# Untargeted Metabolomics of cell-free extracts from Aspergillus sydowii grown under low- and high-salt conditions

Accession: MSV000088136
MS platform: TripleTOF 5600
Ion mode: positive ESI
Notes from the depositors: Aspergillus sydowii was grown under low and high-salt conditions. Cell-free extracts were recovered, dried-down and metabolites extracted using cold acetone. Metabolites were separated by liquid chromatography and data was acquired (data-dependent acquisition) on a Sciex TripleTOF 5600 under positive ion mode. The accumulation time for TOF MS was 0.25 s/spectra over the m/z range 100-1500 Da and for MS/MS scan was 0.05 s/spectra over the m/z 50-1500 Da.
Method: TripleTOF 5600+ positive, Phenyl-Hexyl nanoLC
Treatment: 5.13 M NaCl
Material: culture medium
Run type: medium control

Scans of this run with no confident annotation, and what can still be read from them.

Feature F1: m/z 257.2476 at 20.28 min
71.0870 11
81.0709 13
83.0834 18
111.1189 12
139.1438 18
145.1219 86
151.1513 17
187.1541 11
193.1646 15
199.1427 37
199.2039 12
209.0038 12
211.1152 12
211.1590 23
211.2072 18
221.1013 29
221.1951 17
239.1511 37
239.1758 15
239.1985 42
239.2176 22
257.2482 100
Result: Losses from the precursor: C2H6O to 211.2072. Fragment formulas: 211.2072 C14H27O+, 145.1219 C8H17O2+, 81.0709 C6H9+, 71.0870 C5H11+. Ion formula probably C16H33O2+.

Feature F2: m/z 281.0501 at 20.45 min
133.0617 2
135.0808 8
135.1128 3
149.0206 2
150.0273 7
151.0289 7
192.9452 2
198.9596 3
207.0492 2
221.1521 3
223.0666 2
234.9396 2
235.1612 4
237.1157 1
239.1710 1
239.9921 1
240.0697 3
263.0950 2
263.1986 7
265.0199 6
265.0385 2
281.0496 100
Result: Losses from the precursor: C2H2O3 to 207.0492.

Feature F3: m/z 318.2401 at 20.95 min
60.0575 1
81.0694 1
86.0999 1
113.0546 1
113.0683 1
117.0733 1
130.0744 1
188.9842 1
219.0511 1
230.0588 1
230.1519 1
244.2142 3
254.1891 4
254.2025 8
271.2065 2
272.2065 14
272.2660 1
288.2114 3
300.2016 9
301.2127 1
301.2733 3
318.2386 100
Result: Losses from the precursor: NH3 to 301.2127. Ion formula probably C18H33NNaO2+. This ion alone may not settle the call.
